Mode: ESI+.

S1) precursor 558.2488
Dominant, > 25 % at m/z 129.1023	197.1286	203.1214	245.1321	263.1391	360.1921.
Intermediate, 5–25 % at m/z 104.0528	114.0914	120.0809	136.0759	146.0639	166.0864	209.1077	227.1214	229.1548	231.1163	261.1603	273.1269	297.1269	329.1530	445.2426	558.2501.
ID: Small ions: 114.0914 C6H12NO+. Retention 3.5 min.

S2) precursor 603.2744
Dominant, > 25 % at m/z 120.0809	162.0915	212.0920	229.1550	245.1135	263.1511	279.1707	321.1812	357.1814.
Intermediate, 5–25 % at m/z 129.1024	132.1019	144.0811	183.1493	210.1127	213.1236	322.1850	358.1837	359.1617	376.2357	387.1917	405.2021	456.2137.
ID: Tentative composition C27H43N2O13+. (p = 0.59). Retention 3.6 min.
Peak assignments: 132.1019 C6H14NO2+; 144.0811 C10H10N+; 162.0915 C10H12NO+; 183.1493 C10H19N2O+; 210.1127 C11H16NO3+; 212.0920 C10H14NO4+; 213.1236 C10H17N2O3+; 229.1550 C11H21N2O3+; 245.1135 C10H17N2O5+; 263.1511 C15H21NO3+•; 279.1707 C15H23N2O3+; 321.1812 C17H25N2O4+; 376.2357 C21H32N2O4+•; 405.2021 C21H29N2O6+

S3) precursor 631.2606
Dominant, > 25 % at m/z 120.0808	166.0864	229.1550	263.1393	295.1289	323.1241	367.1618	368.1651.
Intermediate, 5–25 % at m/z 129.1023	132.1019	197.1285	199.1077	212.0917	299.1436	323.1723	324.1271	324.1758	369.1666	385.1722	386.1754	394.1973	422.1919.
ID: Small ions: 132.1019 C6H14NO2+. Retention 3.7 min.

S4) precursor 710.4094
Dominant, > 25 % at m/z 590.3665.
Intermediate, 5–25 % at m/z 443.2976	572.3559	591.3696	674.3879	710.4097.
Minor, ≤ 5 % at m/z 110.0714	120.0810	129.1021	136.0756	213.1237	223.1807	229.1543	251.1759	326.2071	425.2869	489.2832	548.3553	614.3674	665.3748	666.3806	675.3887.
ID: Mass differences fit 2 H2O to 674.3879. Retention 3.8 min.

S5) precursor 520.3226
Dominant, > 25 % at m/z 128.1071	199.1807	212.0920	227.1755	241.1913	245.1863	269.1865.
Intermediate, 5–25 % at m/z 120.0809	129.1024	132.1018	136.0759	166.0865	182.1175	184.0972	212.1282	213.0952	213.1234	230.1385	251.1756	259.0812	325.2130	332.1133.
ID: Small ions: 132.1018 C6H14NO2+, 128.1071 C7H14NO+. Retention 3.8 min.

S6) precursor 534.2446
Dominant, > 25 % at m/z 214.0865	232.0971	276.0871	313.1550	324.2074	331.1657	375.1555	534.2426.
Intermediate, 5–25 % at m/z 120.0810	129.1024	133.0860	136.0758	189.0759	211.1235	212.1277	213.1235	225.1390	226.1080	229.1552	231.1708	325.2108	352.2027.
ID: Mass differences fit C8H13NO5 to 331.1657. Small ions: 133.0860 C6H13O3+. Tentative formulas, best first: C26H36N3O9+, score 0.32. Retention 3.9 min.

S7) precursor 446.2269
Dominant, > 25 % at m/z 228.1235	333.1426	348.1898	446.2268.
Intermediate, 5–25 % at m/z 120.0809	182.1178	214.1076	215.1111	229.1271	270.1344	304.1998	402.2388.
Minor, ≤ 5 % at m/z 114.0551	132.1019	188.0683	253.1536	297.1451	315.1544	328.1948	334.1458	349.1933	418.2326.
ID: C21H33N3NaO6+; most likely C21H33N3O6 as [M+Na]+. No structure assigned. Another ion of the same compound would help confirm this. (p = 0.73). Retention 3.9 min.
Peak assignments: 114.0551 C5H8NO2+; 132.1019 C6H14NO2+; 182.1178 C10H16NO2+; 188.0683 C9H11NNaO2+; 214.1076 C10H16NO4+; 228.1235 C11H18NO4+; 270.1344 C13H20NO5+; 297.1451 C14H21N2O5+; 304.1998 C15H27N3NaO2+; 315.1544 C14H23N2O6+; 333.1426 C15H22N2NaO5+; 348.1898 C16H27N3NaO4+; 418.2326 C20H33N3NaO5+; 446.2268 C21H33N3NaO6+ (precursor)

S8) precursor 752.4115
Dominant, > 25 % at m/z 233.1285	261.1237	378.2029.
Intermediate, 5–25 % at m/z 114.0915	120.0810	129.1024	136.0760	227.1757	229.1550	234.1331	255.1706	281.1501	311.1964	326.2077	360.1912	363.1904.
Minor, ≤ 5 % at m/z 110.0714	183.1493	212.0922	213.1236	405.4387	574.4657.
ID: Small ions: 114.0915 C6H12NO+. Tentative formulas, best first: C41H58N3O10+, score 0.12. Retention 3.9 min.

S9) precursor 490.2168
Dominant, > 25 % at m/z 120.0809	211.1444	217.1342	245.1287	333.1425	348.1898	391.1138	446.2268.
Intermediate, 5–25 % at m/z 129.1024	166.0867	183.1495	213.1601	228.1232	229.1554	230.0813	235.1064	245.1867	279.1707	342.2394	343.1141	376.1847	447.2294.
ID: Mass differences fit CO2 to 446.2268. Small ions: 166.0867 C9H12NO2+. Retention 3.9 min.

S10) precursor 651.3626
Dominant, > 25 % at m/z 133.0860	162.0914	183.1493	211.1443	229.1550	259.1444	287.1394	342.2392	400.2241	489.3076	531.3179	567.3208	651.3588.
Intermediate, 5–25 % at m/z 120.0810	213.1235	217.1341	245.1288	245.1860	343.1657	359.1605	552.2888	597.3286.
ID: Small ions: 133.0860 C6H13O3+. Possible markers: 133.0860 (polyethylene glycol unit). Retention 4.0 min.

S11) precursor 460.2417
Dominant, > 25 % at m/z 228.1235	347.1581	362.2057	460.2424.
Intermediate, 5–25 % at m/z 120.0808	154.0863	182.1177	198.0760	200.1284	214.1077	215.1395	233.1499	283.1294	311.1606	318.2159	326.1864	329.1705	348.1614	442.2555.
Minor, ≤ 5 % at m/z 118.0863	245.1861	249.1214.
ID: Tentative composition C22H35N3NaO6+. Another ion of the same compound would help confirm this. (p = 0.87). Retention 4.1 min.
Peak assignments: 118.0863 C5H12NO2+; 154.0863 C8H12NO2+; 182.1177 C10H16NO2+; 198.0760 C9H12NO4+; 200.1284 C10H18NO3+; 214.1077 C10H16NO4+; 215.1395 C10H19N2O3+; 228.1235 C11H18NO4+; 233.1499 C10H21N2O4+; 245.1861 C12H25N2O3+; 249.1214 C11H18N2NaO3+; 283.1294 C13H19N2O5+; 311.1606 C15H23N2O5+; 318.2159 C16H29N3NaO2+; 326.1864 C19H24N3O2+; 329.1705 C15H25N2O6+; 347.1581 C16H24N2NaO5+; 362.2057 C17H29N3NaO4+; 460.2424 C22H35N3NaO6+ (precursor)

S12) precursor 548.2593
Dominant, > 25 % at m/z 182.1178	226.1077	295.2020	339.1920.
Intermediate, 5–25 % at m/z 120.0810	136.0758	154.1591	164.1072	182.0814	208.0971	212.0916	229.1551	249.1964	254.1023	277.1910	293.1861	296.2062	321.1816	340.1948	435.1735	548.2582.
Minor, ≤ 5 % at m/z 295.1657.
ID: Tentative composition C27H38N3O9+. (p = 0.54). Retention 4.2 min.
Peak assignments: 154.1591 C10H20N+; 164.1072 C10H14NO+; 182.0814 C9H12NO3+; 182.1178 C10H16NO2+; 208.0971 C11H14NO3+; 212.0916 C10H14NO4+; 226.1077 C11H16NO4+; 229.1551 C11H21N2O3+; 249.1964 C15H25N2O+; 254.1023 C12H16NO5+; 277.1910 C16H25N2O2+; 293.1861 C16H25N2O3+; 295.1657 C15H23N2O4+; 295.2020 C16H27N2O3+; 321.1816 C17H25N2O4+; 339.1920 C17H27N2O5+; 548.2582 C27H38N3O9+ (precursor)

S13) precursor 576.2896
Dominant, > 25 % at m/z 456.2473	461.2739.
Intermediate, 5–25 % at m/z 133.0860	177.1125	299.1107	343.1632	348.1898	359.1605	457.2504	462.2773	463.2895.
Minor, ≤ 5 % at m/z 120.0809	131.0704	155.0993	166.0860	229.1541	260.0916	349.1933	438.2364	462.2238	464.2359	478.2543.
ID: C27H43N3NaO9+; most likely C27H43N3O9 as [M+Na]+. No structure assigned. Another ion of the same compound would help confirm this. (p = 0.87). Retention 4.3 min.
Peak assignments: 133.0860 C6H13O3+; 177.1125 C8H17O4+; 299.1107 C12H20NaO7+; 343.1632 C17H24N2NaO4+; 348.1898 C16H27N3NaO4+; 359.1605 C19H23N2O5+; 456.2473 C23H35N3NaO5+

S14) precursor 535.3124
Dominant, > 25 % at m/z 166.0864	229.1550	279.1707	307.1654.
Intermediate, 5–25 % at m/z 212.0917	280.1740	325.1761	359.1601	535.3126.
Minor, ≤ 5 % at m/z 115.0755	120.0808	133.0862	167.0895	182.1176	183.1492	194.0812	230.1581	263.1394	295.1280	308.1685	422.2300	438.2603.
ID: Tentative composition C27H43N4O7+. (p = 0.56). Retention 4.4 min.
Peak assignments: 166.0864 C9H12NO2+; 212.0917 C10H14NO4+; 229.1550 C11H21N2O3+; 279.1707 C15H23N2O3+; 307.1654 C16H23N2O4+; 325.1761 C16H25N2O5+; 359.1601 C19H23N2O5+; 535.3126 C27H43N4O7+ (precursor)

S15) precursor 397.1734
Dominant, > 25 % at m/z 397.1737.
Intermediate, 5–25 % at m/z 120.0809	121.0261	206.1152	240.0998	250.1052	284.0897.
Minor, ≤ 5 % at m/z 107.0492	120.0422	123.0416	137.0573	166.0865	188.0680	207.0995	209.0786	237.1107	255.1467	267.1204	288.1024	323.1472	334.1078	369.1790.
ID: C20H26N2NaO5+; most likely C20H26N2O5 as [M+Na]+. No structure assigned. (p = 0.82). Retention 4.4 min.
Peak assignments: 107.0492 C7H7O+; 120.0422 C5H7NNaO+; 121.0261 C5H6NaO2+; 123.0416 C5H8NaO2+; 137.0573 C6H10NaO2+; 166.0865 C9H12NO2+; 188.0680 C9H11NNaO2+; 206.1152 C10H17NNaO2+; 207.0995 C10H16NaO3+; 209.0786 C9H14NaO4+; 237.1107 C11H18NaO4+; 240.0998 C13H15NNaO2+; 250.1052 C11H17NNaO4+; 255.1467 C14H20N2NaO+; 267.1204 C12H20NaO5+; 284.0897 C14H15NNaO4+; 288.1024 C19H14NO2+; 369.1790 C19H26N2NaO4+; 397.1737 C20H26N2NaO5+ (precursor)

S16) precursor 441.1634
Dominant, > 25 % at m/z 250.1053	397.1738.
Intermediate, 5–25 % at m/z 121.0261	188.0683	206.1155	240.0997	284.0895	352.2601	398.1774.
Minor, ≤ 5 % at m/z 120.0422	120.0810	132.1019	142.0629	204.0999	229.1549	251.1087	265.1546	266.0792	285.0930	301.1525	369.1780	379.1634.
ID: Tentative composition C21H26N2NaO7+. (p = 0.59). Retention 4.4 min.
Peak assignments: 121.0261 C5H6NaO2+; 188.0683 C9H11NNaO2+; 206.1155 C10H17NNaO2+; 240.0997 C13H15NNaO2+; 250.1053 C11H17NNaO4+; 284.0895 C14H15NNaO4+; 397.1738 C20H26N2NaO5+

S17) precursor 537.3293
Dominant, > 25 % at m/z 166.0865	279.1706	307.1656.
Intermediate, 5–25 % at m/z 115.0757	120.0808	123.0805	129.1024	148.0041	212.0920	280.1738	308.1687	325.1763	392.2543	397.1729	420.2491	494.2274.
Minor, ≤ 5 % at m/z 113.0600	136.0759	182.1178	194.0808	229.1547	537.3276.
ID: Small ions: 123.0805 C8H11O+, 115.0757 C6H11O2+. Tentative formulas, best first: C27H45N4O7+, score 0.20. Retention 4.4 min.

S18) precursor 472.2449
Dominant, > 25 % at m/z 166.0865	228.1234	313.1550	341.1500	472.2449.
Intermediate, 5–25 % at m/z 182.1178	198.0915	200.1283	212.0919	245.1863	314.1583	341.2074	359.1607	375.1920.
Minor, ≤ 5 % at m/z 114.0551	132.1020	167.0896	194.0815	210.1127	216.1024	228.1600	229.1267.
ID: Tentative composition C25H34N3O6+. Another ion of the same compound would help confirm this. (p = 0.87). Retention 4.8 min.
Peak assignments: 166.0865 C9H12NO2+; 182.1178 C10H16NO2+; 194.0815 C10H12NO3+; 198.0915 C13H12NO+; 200.1283 C10H18NO3+; 212.0919 C10H14NO4+; 228.1234 C11H18NO4+; 245.1863 C12H25N2O3+; 313.1550 C18H21N2O3+; 341.1500 C19H21N2O4+; 341.2074 C17H29N2O5+; 359.1607 C19H23N2O5+; 375.1920 C20H27N2O5+; 472.2449 C25H34N3O6+ (precursor)

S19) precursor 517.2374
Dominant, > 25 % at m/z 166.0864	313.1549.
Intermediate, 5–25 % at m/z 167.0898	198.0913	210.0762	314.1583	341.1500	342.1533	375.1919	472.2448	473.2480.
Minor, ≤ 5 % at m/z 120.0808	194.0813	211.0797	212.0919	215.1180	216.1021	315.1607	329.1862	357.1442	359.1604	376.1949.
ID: Tentative formulas, best first: C27H37N2O6S+, score 0.33. Retention 4.8 min.

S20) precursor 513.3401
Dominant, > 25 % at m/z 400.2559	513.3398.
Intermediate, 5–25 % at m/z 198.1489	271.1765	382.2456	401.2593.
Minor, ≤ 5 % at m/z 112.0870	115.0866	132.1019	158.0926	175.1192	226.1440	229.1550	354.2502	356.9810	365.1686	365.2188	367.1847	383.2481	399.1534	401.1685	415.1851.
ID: Small ions: 115.0866 C5H11N2O+. Tentative formulas, best first: C24H45N6O6+, score 0.13. Retention 4.9 min.

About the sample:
Sample origin: Mitsuaria sp. PDC51
Acquired on: Q Exactive
Strain: Mitsuaria sp. PDC51
Extract: methanol-water (1:1)
Material: culture supernatant
Medium: R2A
Method: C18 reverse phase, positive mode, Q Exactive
Dataset: Populus trees 153 microbial isolates
